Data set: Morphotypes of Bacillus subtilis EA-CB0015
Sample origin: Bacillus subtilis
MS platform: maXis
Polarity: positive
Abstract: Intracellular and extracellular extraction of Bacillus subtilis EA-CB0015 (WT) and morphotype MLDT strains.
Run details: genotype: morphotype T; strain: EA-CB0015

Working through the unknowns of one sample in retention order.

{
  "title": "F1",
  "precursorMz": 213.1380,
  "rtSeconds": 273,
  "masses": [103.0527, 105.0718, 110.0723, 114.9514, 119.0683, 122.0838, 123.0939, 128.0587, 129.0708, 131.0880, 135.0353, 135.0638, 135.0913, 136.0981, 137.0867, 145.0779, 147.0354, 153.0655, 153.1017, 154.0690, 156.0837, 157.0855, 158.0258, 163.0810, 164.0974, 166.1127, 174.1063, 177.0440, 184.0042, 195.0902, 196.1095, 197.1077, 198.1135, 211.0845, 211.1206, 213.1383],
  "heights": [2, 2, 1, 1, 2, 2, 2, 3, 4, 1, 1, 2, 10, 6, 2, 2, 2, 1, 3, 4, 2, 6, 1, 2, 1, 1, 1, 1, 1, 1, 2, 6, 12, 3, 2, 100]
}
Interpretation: Best ion formula, uncertain: C14H17N2+.

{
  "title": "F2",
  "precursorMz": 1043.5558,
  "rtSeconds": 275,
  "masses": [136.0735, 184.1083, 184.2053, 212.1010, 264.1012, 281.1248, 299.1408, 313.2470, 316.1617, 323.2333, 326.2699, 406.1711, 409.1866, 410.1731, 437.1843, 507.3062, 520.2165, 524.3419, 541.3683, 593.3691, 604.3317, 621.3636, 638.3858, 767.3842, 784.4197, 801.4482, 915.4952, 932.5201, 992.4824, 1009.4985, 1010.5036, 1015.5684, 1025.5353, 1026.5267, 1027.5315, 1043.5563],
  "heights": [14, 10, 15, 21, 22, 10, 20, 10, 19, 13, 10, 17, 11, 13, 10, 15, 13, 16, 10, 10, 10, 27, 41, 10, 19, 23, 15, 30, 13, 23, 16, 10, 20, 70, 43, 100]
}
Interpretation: [M+H]+ of C48H74N12O14; a weak lead is epichlicin, CCCCCCCCCCCC1CC(=O)NC(CC(N)=O)C(=O)NC(Cc2ccc(O)cc2)C(=O)NC(CC(N)=O)C(=O)NC(CCC(N)=O)C(=O)NC(CO)C(=O)NC(CC(N)=O)C(=O)N2CCCC2C(=O)N1 or something close to it. (p = 0.51).
Peak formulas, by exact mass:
- 1043.5563 = C48H75N12O14+ (precursor)
- 1027.5315 = C47H71N12O14+
- 1026.5267 = C48H72N11O14+
- 1025.5353 = C48H73N12O13+
- 1015.5684 = C47H75N12O13+
- 184.2053 = C12H26N+
- 184.1083 = C8H14N3O2+

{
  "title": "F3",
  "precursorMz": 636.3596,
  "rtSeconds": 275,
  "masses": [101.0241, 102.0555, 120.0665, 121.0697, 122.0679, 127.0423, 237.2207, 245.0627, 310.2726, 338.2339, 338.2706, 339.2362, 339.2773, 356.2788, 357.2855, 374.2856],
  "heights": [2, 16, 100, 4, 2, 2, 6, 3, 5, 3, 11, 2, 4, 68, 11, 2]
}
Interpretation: C30H54NO13+; most likely C30H53NO13 as [M+H]+. No structure assigned. (p = 0.86).
Peak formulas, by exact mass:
- 356.2788 = C20H38NO4+
- 338.2706 = C20H36NO3+
- 310.2726 = C19H36NO2+
- 237.2207 = C16H29O+
- 120.0665 = C4H10NO3+
- 102.0555 = C4H8NO2+

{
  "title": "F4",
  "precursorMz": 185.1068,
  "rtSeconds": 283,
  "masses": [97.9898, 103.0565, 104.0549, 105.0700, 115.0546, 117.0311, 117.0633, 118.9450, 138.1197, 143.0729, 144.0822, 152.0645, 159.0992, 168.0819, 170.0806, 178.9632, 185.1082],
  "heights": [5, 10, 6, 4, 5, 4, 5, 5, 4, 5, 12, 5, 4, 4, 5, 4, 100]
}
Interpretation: Ion formula C12H13N2+; adduct and structure open.

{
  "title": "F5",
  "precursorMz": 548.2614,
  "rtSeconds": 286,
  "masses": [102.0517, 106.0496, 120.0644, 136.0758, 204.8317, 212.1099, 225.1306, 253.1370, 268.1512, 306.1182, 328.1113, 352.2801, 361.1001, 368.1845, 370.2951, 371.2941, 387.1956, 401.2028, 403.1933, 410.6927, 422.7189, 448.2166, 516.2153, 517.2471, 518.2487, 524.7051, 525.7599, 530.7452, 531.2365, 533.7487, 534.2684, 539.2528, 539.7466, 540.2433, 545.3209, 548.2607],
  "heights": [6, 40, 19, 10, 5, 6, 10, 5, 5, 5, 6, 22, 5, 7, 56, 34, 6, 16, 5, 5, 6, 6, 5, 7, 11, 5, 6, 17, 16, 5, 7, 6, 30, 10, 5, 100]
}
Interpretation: Precursor loses NH3 to 531.2365. By mass alone: 120.0644 C4H10NO3+, 106.0496 C3H8NO3+. Tentative formulas, best first: C24H42N3O9S+ (score 0.21, explains 73%); C28H42N3O4S2+ (score 0.14, explains 77%).

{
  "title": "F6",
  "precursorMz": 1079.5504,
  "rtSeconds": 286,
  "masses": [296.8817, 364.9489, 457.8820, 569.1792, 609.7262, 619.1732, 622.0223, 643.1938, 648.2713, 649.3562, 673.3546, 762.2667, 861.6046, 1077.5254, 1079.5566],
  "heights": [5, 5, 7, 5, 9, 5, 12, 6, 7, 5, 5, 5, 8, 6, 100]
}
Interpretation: C49H76N12NaO14+; most likely C49H76N12O14 as [M+Na]+. No structure assigned. Another ion of the same compound would help confirm this. (p = 0.82)

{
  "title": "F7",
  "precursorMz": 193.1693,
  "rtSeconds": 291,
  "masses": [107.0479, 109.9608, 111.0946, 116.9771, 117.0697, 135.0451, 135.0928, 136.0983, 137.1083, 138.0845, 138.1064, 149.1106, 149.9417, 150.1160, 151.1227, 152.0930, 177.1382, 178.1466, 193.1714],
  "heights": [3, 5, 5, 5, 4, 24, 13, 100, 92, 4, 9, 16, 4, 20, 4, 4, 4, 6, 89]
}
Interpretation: Precursor loses C4H8 to 137.1083. By mass alone: 137.1083 C8H13N2+.

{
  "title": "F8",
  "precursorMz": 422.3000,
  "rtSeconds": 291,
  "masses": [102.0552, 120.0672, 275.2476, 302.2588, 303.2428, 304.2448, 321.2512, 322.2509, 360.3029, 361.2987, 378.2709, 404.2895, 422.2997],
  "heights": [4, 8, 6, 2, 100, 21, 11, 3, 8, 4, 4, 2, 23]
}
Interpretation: Tentative formulas, best first: C21H45NO5P+ (score 0.08, explains 78%).
